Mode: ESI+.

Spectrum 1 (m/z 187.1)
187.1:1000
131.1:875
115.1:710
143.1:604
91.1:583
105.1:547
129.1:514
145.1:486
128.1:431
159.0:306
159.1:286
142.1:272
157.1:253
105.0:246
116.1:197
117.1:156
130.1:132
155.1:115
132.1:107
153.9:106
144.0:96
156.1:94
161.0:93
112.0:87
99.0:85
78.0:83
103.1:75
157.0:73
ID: Tentative composition C14H19+. RT = 164 s

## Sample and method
Acquired on: Maxis II HD Bruker q-TOF
Run details: run type: standard
Dataset: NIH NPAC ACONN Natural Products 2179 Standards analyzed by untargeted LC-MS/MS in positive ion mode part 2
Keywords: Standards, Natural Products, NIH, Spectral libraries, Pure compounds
